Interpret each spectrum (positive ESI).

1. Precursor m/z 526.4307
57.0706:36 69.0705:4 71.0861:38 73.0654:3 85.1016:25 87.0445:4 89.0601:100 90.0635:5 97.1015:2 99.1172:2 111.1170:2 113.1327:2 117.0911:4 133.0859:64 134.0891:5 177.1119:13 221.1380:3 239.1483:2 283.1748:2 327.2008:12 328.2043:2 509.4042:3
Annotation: [M+NH4]+ of C27H56O8; a weak lead is CCCCCCCCCCCCCOCCOCCOCCOCCOCCOCCOCCO or something close to it. Likely class: Organooxygen compounds. Observed at 364 s.
Candidates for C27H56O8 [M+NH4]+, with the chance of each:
CCCCCCCCCCCCCOCCOCCOCCOCCOCCOCCOCCO, p=69%
CC(C)CCCCCCCCCCOCCOCCOCCOCCOCCOCCOCCO, p=4%
other, p=27%
Annotated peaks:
57.0706 C4H9+
71.0861 C5H11+
85.1016 C6H13+
117.0911 C6H13O2+

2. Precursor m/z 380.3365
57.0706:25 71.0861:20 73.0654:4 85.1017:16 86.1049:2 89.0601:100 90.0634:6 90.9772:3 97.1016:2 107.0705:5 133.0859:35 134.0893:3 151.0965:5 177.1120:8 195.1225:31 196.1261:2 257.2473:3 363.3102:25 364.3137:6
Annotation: [M+NH4]+ of C20H42O5; probably 3,6,9,12-Tetraoxatetracosan-1-ol, CCCCCCCCCCCCOCCOCCOCCOCCO or a near isomer. Likely class: Organooxygen compounds. Observed at 364 s.
Candidates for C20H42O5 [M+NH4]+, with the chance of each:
3,6,9,12-Tetraoxatetracosan-1-ol, CCCCCCCCCCCCOCCOCCOCCOCCO, p=79%
2-[2-[2-[2-(5-methylundecoxy)ethoxy]ethoxy]ethoxy]ethanol, CCCCCCC(C)CCCCOCCOCCOCCOCCO, p=5%
other, p=16%
Annotated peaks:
57.0706 C4H9+
71.0861 C5H11+
85.1017 C6H13+
107.0705 C4H11O3+
151.0965 C6H15O4+
195.1225 C8H19O5+
363.3102 C20H43O5+

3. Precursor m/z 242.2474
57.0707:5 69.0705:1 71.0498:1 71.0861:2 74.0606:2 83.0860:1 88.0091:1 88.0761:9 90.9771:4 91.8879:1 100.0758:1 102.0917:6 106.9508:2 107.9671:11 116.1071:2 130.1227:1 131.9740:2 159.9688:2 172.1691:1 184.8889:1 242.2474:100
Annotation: The ion is C15H32NO+. Likely class: Fatty Acyls. Observed at 365 s.
Annotated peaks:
57.0707 C4H9+
69.0705 C5H9+
71.0498 C4H7O+
71.0861 C5H11+
74.0606 C3H8NO+
83.0860 C6H11+
88.0761 C4H10NO+
100.0758 C5H10NO+
102.0917 C5H12NO+
116.1071 C6H14NO+
130.1227 C7H16NO+
172.1691 C10H22NO+
242.2474 C15H32NO+ (precursor)

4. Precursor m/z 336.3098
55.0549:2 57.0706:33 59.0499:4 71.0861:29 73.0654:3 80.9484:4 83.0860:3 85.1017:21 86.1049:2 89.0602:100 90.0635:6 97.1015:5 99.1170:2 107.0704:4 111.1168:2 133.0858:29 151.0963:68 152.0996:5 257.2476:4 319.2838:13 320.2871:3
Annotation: [M+NH4]+ of C18H38O4; probably Triethylene Glycol Monododecyl Ether, CCCCCCCCCCCCOCCOCCOCCO or a near isomer. Likely class: Organooxygen compounds. Observed at 365 s.
Candidates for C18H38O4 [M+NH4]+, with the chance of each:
Triethylene Glycol Monododecyl Ether, CCCCCCCCCCCCOCCOCCOCCO, p=79%
2-[2-[2-(10-methylundecoxy)ethoxy]ethoxy]ethanol, CC(C)CCCCCCCCCOCCOCCOCCO, p=3%
other, p=18%
Annotated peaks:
57.0706 C4H9+
71.0861 C5H11+
85.1017 C6H13+
97.1015 C7H13+
107.0704 C4H11O3+
151.0963 C6H15O4+

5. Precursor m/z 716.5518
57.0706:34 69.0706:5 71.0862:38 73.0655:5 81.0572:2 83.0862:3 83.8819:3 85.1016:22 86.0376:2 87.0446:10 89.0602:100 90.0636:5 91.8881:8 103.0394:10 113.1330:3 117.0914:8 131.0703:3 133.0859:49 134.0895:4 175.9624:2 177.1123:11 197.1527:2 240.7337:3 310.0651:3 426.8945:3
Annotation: [M+NH4]+ of C36H74O12; a weak lead is CCCCCCCCCCCCCCOCCOCCOCCOCCOCCOCCOCCOCCOCCOCCOCCO or something close to it. Likely class: Organooxygen compounds. Observed at 365 s.
Candidates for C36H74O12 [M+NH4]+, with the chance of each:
CCCCCCCCCCCCCCOCCOCCOCCOCCOCCOCCOCCOCCOCCOCCOCCO, p=56%
other, p=44%
Annotated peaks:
57.0706 C4H9+
69.0706 C5H9+
71.0862 C5H11+
73.0655 C4H9O+
85.1016 C6H13+
87.0446 C4H7O2+
89.0602 C4H9O2+
103.0394 C4H7O3+
117.0914 C6H13O2+
133.0859 C6H13O3+
177.1123 C8H17O4+

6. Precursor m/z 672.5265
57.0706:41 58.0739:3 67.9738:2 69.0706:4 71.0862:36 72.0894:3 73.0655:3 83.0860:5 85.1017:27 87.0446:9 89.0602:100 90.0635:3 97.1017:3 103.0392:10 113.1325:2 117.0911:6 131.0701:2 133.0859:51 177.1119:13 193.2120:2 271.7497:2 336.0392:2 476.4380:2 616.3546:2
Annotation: [M+NH4]+ of C34H70O11; a weak lead is CCCCCCCCCCCCCCOCCOCCOCCOCCOCCOCCOCCOCCOCCOCCO or something close to it. Likely class: Organooxygen compounds. Observed at 366 s.
Candidates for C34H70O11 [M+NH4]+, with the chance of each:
CCCCCCCCCCCCCCOCCOCCOCCOCCOCCOCCOCCOCCOCCOCCO, p=59%
other, p=41%
Annotated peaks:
57.0706 C4H9+
69.0706 C5H9+
71.0862 C5H11+
83.0860 C6H11+
85.1017 C6H13+
87.0446 C4H7O2+
89.0602 C4H9O2+
103.0392 C4H7O3+
117.0911 C6H13O2+
133.0859 C6H13O3+
177.1119 C8H17O4+

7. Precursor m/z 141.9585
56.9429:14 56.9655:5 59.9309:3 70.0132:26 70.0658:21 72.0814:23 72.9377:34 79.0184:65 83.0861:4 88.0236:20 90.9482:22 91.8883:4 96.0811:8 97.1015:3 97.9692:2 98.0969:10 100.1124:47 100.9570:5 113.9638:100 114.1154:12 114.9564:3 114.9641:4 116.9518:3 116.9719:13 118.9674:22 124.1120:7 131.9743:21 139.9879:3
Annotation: Reads as inorganic or metal-containing ion. A better scan would help confirm this. Observed at 366 s.

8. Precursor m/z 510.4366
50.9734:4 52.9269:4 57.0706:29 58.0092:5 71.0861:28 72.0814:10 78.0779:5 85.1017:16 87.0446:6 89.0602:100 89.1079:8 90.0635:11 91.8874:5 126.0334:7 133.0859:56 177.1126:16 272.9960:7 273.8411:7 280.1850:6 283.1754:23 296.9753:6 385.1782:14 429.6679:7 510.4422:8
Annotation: [M+NH4]+ of C27H56O7; a weak lead is CCCCCCCCCCCCCCCOCCOCCOCCOCCOCCOCCO or something close to it. Likely class: Organooxygen compounds. Observed at 367 s.
Candidates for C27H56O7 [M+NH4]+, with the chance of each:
CCCCCCCCCCCCCCCOCCOCCOCCOCCOCCOCCO, p=62%
other, p=38%
Annotated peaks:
57.0706 C4H9+
71.0861 C5H11+
85.1017 C6H13+
87.0446 C4H7O2+
283.1754 C12H27O7+
510.4422 C27H60NO7+ (precursor)

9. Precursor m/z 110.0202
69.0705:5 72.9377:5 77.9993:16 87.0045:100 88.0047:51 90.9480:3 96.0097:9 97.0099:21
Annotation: Probably not a sample metabolite as such: magnesium adduct ion, MgC2H4N3O+. Observed at 368 s.

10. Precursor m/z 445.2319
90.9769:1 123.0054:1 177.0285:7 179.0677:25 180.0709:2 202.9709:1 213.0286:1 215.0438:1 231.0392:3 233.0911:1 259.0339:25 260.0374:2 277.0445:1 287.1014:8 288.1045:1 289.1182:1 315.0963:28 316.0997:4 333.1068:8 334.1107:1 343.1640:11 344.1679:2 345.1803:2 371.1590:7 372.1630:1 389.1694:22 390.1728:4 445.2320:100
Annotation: The ion is C20H39NaO7P+. Observed at 368 s.

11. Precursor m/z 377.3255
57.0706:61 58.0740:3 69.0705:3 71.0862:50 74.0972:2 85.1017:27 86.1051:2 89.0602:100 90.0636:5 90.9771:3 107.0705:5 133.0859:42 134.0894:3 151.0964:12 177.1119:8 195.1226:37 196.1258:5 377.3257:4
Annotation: [M+H]+ of C21H44O5; a weak lead is 2-[2-[2-(2-tridecoxyethoxy)ethoxy]ethoxy]ethanol, CCCCCCCCCCCCCOCCOCCOCCOCCO or something close to it. Likely class: Organooxygen compounds. Observed at 368 s.
Candidates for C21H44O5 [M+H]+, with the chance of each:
2-[2-[2-(2-tridecoxyethoxy)ethoxy]ethoxy]ethanol, CCCCCCCCCCCCCOCCOCCOCCOCCO, p=58%
other, p=42%
Annotated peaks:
57.0706 C4H9+
71.0862 C5H11+
85.1017 C6H13+
107.0705 C4H11O3+
151.0964 C6H15O4+
195.1226 C8H19O5+
377.3257 C21H45O5+ (precursor)

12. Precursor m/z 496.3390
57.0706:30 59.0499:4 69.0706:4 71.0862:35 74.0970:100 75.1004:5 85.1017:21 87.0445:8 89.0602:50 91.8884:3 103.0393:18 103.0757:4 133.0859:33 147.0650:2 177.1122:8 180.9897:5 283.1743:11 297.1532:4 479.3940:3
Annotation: Best ion formula, uncertain: C24H51NO7P+. The call may need more than this one scan. Observed at 369 s.
Annotated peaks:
57.0706 C4H9+
59.0499 C3H7O+
71.0862 C5H11+
74.0970 C4H12N+
85.1017 C6H13+
87.0445 C4H7O2+
103.0393 C4H7O3+
180.9897 C4H6O6P+

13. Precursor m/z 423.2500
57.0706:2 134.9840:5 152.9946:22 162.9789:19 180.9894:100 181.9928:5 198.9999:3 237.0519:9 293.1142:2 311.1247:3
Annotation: [M+H]+ of C20H39O7P; best candidate, uncertain: dibutyl 2-dibutoxyphosphorylbutanedioate, CCCCOC(=O)CC(C(=O)OCCCC)P(=O)(OCCCC)OCCCC. Likely class: Organic phosphonic acids and derivatives. Observed at 370 s.
Candidates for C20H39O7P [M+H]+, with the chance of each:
dibutyl 2-dibutoxyphosphorylbutanedioate, CCCCOC(=O)CC(C(=O)OCCCC)P(=O)(OCCCC)OCCCC, p=64%
other, p=36%
Annotated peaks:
134.9840 C3H4O4P+
152.9946 C3H6O5P+
162.9789 C4H4O5P+
180.9894 C4H6O6P+
237.0519 C8H14O6P+

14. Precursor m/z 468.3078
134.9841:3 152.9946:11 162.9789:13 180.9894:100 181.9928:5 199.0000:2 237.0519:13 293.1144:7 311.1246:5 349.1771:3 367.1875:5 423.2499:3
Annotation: Ion C22H47NO7P+, likely [M+NH4]+ of C22H43O7P; structure open. Observed at 370 s.
Annotated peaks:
152.9946 C3H6O5P+
162.9789 C4H4O5P+
180.9894 C4H6O6P+
237.0519 C8H14O6P+

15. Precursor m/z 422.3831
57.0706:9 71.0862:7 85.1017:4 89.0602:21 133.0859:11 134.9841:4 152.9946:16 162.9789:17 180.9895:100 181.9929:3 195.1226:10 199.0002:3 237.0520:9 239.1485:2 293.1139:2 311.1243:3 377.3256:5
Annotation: Best ion formula, uncertain: C23H52NO5+. Much of the strong signal is not assigned to this ion. Observed at 371 s.

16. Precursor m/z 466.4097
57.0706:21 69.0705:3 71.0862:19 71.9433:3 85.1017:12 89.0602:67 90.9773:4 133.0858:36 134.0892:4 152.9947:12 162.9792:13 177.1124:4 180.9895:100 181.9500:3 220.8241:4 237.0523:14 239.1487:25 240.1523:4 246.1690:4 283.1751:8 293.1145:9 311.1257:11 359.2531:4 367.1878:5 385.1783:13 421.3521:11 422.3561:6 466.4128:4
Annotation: Ion C25H56NO6+, likely [M+NH4]+ of C25H52O6; structure open. Likely class: Organooxygen compounds. Observed at 371 s.
Candidates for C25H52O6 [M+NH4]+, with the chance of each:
CCCCCCCCCCCCCCCOCCOCCOCCOCCOCCO, p=50%
other, p=50%
Annotated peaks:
57.0706 C4H9+
71.0862 C5H11+
85.1017 C6H13+
239.1487 C10H23O6+
421.3521 C23H49O6+
466.4128 C25H56NO6+ (precursor)

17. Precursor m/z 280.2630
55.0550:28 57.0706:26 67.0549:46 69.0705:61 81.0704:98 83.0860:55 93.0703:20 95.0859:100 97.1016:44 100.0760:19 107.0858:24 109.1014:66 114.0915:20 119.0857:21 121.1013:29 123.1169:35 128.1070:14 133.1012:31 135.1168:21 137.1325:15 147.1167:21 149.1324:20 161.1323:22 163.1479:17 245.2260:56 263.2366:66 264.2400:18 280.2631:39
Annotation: Tentatively the lipid FA 18:2 amide (C18H33NO, [M+H]+). Observed at 371 s.
Annotated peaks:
55.0550 C4H7+
57.0706 C4H9+
67.0549 C5H7+
69.0705 C5H9+
81.0704 C6H9+
83.0860 C6H11+
93.0703 C7H9+
95.0859 C7H11+
97.1016 C7H13+
100.0760 C5H10NO+
107.0858 C8H11+
109.1014 C8H13+
114.0915 C6H12NO+
119.0857 C9H11+
121.1013 C9H13+
123.1169 C9H15+
128.1070 C7H14NO+
133.1012 C10H13+
135.1168 C10H15+
137.1325 C10H17+
147.1167 C11H15+
149.1324 C11H17+
163.1479 C12H19+
245.2260 C18H29+
263.2366 C18H31O+
280.2631 C18H34NO+ (precursor)

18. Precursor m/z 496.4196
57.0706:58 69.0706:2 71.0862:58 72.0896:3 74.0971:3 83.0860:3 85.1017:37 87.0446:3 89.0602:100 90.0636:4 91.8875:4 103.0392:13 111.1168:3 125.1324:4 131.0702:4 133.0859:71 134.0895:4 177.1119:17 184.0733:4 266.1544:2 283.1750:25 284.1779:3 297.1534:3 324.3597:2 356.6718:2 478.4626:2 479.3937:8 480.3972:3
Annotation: [M+NH4]+ of C26H54O7; a weak lead is 3,6,9,12,15,18-Hexaoxadotriacontan-1-ol, CCCCCCCCCCCCCCOCCOCCOCCOCCOCCOCCO or something close to it. Likely class: Organooxygen compounds. Observed at 372 s.
Candidates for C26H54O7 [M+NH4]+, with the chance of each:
3,6,9,12,15,18-Hexaoxadotriacontan-1-ol, CCCCCCCCCCCCCCOCCOCCOCCOCCOCCOCCO, p=57%
other, p=43%
Annotated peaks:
57.0706 C4H9+
71.0862 C5H11+
85.1017 C6H13+
103.0392 C4H7O3+
283.1750 C12H27O7+

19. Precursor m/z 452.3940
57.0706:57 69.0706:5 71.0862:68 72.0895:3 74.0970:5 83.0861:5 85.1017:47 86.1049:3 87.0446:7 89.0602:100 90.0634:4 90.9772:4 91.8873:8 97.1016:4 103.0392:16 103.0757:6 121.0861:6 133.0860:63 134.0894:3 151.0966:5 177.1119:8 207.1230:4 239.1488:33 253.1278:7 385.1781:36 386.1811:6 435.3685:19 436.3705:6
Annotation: [M+NH4]+ of C24H50O6; a weak lead is CCCCCCCCCCCCCCOCCOCCOCCOCCOCCO or something close to it. Likely class: Organooxygen compounds. Observed at 372 s.
Candidates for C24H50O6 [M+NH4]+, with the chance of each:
CCCCCCCCCCCCCCOCCOCCOCCOCCOCCO, p=57%
other, p=43%
Annotated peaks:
57.0706 C4H9+
69.0706 C5H9+
71.0862 C5H11+
83.0861 C6H11+
85.1017 C6H13+
87.0446 C4H7O2+
97.1016 C7H13+
103.0392 C4H7O3+
103.0757 C5H11O2+
121.0861 C5H13O3+
151.0966 C6H15O4+
207.1230 C9H19O5+
239.1488 C10H23O6+
435.3685 C24H51O6+

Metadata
Source: Homo sapiens
MS platform: Q Exactive
Study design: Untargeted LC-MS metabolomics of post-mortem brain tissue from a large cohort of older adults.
This injection: material: brain tissue
Dataset: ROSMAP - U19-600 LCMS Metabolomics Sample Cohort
